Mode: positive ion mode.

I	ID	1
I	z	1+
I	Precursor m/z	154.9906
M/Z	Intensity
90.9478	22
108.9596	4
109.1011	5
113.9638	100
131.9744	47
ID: Reads as inorganic or metal-containing ion. Retention 244 s.

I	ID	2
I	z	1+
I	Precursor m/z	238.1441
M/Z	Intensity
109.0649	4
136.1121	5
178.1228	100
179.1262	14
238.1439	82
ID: C13H20NO3+; most likely C13H19NO3 as [M+H]+. No structure assigned. Retention 245 s.
Annotated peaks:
- 238.1439 C13H20NO3+ (precursor)
- 178.1228 C11H16NO+ (C2H4O2 lost)
- 136.1121 C9H14N+ (C4H6O3 lost)
- 109.0649 C7H9O+ (C6H11NO2 lost)

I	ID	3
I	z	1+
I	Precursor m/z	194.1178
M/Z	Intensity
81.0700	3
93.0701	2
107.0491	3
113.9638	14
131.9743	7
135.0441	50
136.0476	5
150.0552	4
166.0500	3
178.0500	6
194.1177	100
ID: Best ion formula, uncertain: C11H16NO2+. Retention 246 s.
Annotated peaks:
- 194.1177 C11H16NO2+ (precursor)
- 150.0552 C8H8NO2+ (C3H8 lost)
- 135.0441 C8H7O2+ (C3H9N lost)
- 107.0491 C7H7O+ (C4H9NO lost)
- 93.0701 C7H9+ (C4H7NO2 lost)
- 81.0700 C6H9+ (C5H7NO2 lost)

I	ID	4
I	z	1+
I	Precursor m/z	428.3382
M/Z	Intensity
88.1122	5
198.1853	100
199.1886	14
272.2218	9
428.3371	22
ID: Best ion formula, uncertain: C24H46NO5+. This scan alone may not settle the call. Retention 246 s.
Annotated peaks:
- 428.3371 C24H46NO5+ (precursor)
- 272.2218 C15H30NO3+ (C9H16O2 lost)
- 198.1853 C12H24NO+
- 88.1122 C5H14N+

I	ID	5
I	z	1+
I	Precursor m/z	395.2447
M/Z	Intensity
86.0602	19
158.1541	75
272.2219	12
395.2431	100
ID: Ranked ion formulas (unconfirmed): C23H31N4O2+ (71% of fragment height). Low-mass fragments fit 86.0602 C4H8NO+. Retention 247 s.

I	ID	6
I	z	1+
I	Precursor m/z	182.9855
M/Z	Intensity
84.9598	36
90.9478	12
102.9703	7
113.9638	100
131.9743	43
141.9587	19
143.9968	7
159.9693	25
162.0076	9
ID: Reads as inorganic or metal-containing ion. Retention 248 s.

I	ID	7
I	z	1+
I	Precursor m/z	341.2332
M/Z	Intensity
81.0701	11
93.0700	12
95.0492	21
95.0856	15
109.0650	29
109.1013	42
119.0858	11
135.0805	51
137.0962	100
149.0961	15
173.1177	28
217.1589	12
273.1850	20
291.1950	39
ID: Best ion formula, uncertain: C19H33O5+. Retention 249 s.
Annotated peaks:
- 291.1950 C18H27O3+ (CH6O2 lost)
- 273.1850 C18H25O2+ (CH8O3 lost)
- 173.1177 C9H17O3+ (C10H16O2 lost)
- 149.0961 C10H13O+ (C9H20O4 lost)
- 137.0962 C9H13O+
- 135.0805 C9H11O+
- 119.0858 C9H11+
- 109.1013 C8H13+
- 109.0650 C7H9O+
- 95.0856 C7H11+
- 95.0492 C6H7O+
- 93.0700 C7H9+
- 81.0701 C6H9+

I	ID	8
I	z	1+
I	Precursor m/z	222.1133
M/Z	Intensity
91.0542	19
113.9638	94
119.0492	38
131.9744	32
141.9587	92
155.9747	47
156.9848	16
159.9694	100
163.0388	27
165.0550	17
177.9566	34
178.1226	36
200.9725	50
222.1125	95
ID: Best ion formula, uncertain: C12H16NO3+. This scan alone may not settle the call. Much of the strong signal is not assigned to this ion. Retention 250 s.

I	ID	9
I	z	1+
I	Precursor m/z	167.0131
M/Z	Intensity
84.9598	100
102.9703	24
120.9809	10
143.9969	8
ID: Reads as inorganic or metal-containing ion. Retention 250 s.

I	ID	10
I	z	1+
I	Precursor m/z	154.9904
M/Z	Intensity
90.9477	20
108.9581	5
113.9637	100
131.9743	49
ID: Reads as inorganic or metal-containing ion. Retention 250 s.

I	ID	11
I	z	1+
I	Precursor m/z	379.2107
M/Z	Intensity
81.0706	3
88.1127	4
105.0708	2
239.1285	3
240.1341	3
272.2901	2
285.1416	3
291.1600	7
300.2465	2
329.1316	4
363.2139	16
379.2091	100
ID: Low-mass fragments fit 105.0708 C8H9+, 88.1127 C5H14N+, 81.0706 C6H9+. Retention 252 s.

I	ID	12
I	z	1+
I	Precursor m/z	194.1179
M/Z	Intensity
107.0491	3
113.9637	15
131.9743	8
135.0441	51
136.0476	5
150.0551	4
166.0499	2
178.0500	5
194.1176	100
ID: Best ion formula, uncertain: C11H16NO2+. Retention 252 s.
Annotated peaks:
- 194.1176 C11H16NO2+ (precursor)
- 150.0551 C8H8NO2+ (C3H8 lost)
- 135.0441 C8H7O2+ (C3H9N lost)
- 107.0491 C7H7O+ (C4H9NO lost)

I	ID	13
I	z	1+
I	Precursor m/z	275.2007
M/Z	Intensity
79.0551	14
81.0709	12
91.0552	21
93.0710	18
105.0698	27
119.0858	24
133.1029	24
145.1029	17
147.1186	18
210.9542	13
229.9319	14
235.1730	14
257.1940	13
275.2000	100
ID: Composition C18H27O2+; not identified further. This scan alone may not settle the call. Retention 253 s.

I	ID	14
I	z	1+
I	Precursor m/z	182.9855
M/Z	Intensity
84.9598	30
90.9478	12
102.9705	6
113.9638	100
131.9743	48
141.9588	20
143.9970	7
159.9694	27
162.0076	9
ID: Reads as inorganic or metal-containing ion. Retention 253 s.

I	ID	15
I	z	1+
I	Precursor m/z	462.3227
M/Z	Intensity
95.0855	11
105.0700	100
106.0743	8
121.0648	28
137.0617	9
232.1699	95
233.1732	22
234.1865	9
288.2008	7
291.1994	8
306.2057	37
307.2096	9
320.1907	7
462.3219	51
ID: Best ion formula, uncertain: C27H44NO5+. This scan alone may not settle the call. Retention 254 s.
Annotated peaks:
- 462.3219 C27H44NO5+ (precursor)
- 306.2057 C18H28NO3+ (C9H16O2 lost)
- 234.1865 C15H24NO+
- 232.1699 C15H22NO+
- 121.0648 C8H9O+
- 105.0700 C8H9+
- 95.0855 C7H11+

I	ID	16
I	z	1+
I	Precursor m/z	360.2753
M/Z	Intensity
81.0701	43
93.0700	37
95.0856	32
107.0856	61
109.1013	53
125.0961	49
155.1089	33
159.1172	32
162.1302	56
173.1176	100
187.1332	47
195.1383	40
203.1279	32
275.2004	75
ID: C19H38NO5+; most likely C19H34O5 as [M+NH4]+. No structure assigned. Retention 254 s.
Annotated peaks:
- 275.2004 C18H27O2+ (CH11NO3 lost)
- 203.1279 C10H19O4+ (C9H19NO lost)
- 195.1383 C12H19O2+ (C7H19NO3 lost)
- 187.1332 C10H19O3+ (C9H19NO2 lost)
- 173.1176 C9H17O3+ (C10H21NO2 lost)
- 159.1172 C12H15+
- 125.0961 C8H13O+
- 109.1013 C8H13+
- 107.0856 C8H11+
- 95.0856 C7H11+
- 93.0700 C7H9+
- 81.0701 C6H9+

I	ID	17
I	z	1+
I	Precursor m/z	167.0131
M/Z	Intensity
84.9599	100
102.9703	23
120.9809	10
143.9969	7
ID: Reads as inorganic or metal-containing ion. Retention 256 s.

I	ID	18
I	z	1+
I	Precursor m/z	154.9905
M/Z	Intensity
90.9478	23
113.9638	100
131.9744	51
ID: Reads as inorganic or metal-containing ion. Retention 257 s.

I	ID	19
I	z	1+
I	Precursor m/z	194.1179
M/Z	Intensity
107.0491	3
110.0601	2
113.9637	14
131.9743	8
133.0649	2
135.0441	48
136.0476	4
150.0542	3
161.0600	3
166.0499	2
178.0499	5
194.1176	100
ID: Best ion formula, uncertain: C11H16NO2+. Retention 258 s.
Annotated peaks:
- 194.1176 C11H16NO2+ (precursor)
- 150.0542 C8H8NO2+ (C3H8 lost)
- 135.0441 C8H7O2+ (C3H9N lost)
- 133.0649 C9H9O+ (C2H7NO lost)
- 110.0601 C6H8NO+ (C5H8O lost)
- 107.0491 C7H7O+ (C4H9NO lost)

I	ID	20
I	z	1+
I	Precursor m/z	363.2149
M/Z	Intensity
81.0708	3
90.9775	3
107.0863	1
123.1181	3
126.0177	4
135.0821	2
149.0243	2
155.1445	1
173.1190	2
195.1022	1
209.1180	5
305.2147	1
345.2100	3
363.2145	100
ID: Low-mass fragments fit 107.0863 C8H11+, 81.0708 C6H9+. Retention 258 s.

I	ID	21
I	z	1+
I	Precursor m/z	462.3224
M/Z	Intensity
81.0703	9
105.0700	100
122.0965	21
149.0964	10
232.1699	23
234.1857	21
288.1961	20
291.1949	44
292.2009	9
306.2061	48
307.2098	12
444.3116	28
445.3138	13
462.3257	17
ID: Best ion formula, uncertain: C27H44NO5+. Retention 260 s.
Annotated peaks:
- 462.3257 C27H44NO5+ (precursor)
- 444.3116 C27H42NO4+ (H2O lost)
- 306.2061 C18H28NO3+ (C9H16O2 lost)
- 291.1949 C18H27O3+ (C9H17NO2 lost)
- 288.1961 C18H26NO2+ (C9H18O3 lost)
- 234.1857 C15H24NO+
- 232.1699 C15H22NO+
- 149.0964 C10H13O+
- 122.0965 C8H12N+
- 105.0700 C8H9+
- 81.0703 C6H9+

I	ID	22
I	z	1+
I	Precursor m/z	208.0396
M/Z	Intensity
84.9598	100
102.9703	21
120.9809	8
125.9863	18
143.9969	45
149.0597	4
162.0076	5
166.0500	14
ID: Probably not a sample metabolite as such: calcium adduct ion, CaC7H10N3O2+. Retention 261 s.

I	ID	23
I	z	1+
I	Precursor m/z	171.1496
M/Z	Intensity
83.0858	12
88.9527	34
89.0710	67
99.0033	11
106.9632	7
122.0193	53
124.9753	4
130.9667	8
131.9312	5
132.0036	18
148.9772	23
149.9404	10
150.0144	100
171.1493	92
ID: Best ion formula, uncertain: C9H19N2O+. This spectrum alone may not be enough to confirm it. Much of the strong signal is not assigned to this ion. Retention 261 s.

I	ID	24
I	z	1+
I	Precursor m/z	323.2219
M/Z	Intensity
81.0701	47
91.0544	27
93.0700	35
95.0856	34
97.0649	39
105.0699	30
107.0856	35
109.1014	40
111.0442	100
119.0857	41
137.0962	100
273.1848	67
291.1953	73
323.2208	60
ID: Tentatively the lipid FA 18:4;O2 methyl ester (C19H30O4, [M+H]+). Retention 265 s.
Annotated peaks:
- 323.2208 C19H31O4+ (precursor)
- 291.1953 C18H27O3+ (CH4O lost)
- 273.1848 C18H25O2+ (CH6O2 lost)
- 137.0962 C9H13O+ (C10H18O3 lost)
- 119.0857 C9H11+
- 111.0442 C6H7O2+
- 109.1014 C8H13+
- 107.0856 C8H11+
- 105.0699 C8H9+
- 97.0649 C6H9O+
- 95.0856 C7H11+
- 93.0700 C7H9+
- 91.0544 C7H7+
- 81.0701 C6H9+

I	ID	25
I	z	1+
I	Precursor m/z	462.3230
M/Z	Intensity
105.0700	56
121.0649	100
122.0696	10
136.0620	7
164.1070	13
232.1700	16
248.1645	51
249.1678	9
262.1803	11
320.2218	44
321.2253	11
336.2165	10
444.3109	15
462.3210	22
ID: Best ion formula, uncertain: C27H44NO5+. Retention 266 s.
Annotated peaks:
- 462.3210 C27H44NO5+ (precursor)
- 444.3109 C27H42NO4+ (H2O lost)
- 336.2165 C19H30NO4+ (C8H14O lost)
- 320.2218 C19H30NO3+ (C8H14O2 lost)
- 262.1803 C16H24NO2+
- 248.1645 C15H22NO2+
- 232.1700 C15H22NO+
- 164.1070 C10H14NO+
- 121.0649 C8H9O+
- 105.0700 C8H9+

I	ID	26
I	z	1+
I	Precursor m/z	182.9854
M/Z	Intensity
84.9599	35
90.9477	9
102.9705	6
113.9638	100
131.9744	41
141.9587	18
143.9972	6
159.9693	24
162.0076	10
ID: Reads as inorganic or metal-containing ion. Retention 267 s.

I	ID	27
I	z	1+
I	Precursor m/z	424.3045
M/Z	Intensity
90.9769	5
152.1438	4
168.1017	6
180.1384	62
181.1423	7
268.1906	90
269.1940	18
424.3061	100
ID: Best ion formula, uncertain: C24H42NO5+. Retention 267 s.
Annotated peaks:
- 424.3061 C24H42NO5+ (precursor)
- 268.1906 C15H26NO3+ (C9H16O2 lost)
- 180.1384 C11H18NO+
- 168.1017 C9H14NO2+
- 152.1438 C10H18N+

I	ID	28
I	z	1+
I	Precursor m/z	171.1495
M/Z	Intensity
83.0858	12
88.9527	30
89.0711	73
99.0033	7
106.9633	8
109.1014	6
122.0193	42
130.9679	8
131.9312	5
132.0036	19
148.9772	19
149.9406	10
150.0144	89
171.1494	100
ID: Best ion formula, uncertain: C9H19N2O+. This spectrum alone may not be enough to confirm it. Much of the strong signal is not assigned to this ion. Retention 267 s.

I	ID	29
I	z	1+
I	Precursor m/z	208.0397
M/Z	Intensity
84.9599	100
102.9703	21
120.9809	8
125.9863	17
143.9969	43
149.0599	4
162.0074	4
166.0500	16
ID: Probably not a sample metabolite as such: calcium adduct ion, CaC7H10N3O2+. Retention 268 s.

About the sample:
Organism or sample type: Zea mays
Instrument: Q-Exactive
Preparation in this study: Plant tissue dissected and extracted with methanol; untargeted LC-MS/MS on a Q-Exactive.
Treatment: untreated control
Extract: methanol
Material: corn plant tissue
Title: Corn-Bacillus Interaction V
Keywords: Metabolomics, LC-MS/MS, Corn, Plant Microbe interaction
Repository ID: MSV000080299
